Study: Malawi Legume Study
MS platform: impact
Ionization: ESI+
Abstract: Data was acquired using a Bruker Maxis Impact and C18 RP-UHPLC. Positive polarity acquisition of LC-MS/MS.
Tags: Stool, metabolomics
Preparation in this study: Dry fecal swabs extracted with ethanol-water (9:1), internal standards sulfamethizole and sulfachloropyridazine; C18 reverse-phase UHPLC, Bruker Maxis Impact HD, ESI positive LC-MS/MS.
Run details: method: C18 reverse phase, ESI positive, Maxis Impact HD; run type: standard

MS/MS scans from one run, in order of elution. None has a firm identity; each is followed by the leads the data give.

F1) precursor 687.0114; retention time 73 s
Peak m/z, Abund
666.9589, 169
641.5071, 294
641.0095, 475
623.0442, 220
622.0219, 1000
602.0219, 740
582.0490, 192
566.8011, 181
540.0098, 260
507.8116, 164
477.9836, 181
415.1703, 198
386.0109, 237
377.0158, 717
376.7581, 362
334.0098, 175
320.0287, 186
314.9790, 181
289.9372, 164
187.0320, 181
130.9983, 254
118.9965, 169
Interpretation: Losses from the precursor: CH2O2 to 641.0095.

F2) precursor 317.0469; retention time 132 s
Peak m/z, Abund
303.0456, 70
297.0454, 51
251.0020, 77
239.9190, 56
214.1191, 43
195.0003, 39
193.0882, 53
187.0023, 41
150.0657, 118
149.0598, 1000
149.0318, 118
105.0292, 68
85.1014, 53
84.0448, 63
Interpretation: Small ions: 85.1014 C6H13+, 84.0448 C4H6NO+.

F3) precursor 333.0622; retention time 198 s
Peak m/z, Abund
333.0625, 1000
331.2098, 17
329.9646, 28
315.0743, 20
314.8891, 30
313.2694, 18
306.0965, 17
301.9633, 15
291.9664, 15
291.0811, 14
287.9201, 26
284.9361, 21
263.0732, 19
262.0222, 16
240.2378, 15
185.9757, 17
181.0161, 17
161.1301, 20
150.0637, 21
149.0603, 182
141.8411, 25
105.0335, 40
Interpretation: Likely Sulfadimethoxine, COc1cc(NS(=O)(=O)c2ccc(N)cc2)nc(OC)n1 or a close isomer (C12H14N4O4S, [M+Na]+). This ion alone may not settle the call. Estimated probability 0.78.
Assigned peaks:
- 105.0335 = C7H5O+
- 149.0603 = C9H9O2+
- 181.0161 = C4H6N4NaOS+
- 333.0625 = precursor

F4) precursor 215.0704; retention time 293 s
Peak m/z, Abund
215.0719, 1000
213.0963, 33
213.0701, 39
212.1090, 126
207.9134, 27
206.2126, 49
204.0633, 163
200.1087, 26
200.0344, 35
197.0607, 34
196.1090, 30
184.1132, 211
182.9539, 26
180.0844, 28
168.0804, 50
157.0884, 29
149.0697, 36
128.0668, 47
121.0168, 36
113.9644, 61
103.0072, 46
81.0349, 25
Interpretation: Ion formula probably C13H11O3+. This ion alone may not settle the call.

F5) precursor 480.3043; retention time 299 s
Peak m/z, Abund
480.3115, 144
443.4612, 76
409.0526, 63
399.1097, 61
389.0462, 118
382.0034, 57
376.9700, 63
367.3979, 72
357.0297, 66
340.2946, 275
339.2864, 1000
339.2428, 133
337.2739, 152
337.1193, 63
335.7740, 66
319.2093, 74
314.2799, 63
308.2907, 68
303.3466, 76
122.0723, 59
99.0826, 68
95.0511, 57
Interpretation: Losses from the precursor: C2H8NO4P to 339.2864.

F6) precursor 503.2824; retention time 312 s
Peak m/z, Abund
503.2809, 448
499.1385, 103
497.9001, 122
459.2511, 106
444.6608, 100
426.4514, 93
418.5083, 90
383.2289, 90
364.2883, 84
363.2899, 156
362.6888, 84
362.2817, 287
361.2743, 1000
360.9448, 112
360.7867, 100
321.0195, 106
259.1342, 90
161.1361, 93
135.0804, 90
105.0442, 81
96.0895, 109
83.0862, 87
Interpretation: Small ions: 83.0862 C6H11+.

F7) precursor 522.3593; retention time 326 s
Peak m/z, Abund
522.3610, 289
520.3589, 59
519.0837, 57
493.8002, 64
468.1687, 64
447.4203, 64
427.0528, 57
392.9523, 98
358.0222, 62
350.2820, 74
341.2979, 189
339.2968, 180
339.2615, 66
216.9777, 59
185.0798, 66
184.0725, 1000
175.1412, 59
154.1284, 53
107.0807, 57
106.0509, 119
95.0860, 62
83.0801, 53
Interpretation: Ion formula probably C26H53NO7P+. A better scan would help confirm this. Estimated probability 0.83.
Assigned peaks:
- 95.0860 = C7H11+
- 106.0509 = C3H8NO3+
- 184.0725 = C5H15NO4P+
- 185.0798 = C9H13O4+
- 350.2820 = C18H41NO3P+

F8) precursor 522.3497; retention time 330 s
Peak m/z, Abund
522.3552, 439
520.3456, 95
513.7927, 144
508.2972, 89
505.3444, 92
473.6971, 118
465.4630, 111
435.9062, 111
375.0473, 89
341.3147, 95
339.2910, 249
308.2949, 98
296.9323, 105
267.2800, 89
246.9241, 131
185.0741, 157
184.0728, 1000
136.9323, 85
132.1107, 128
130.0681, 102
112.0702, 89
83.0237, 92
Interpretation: Small ions: 83.0237 C3H3N2O+.
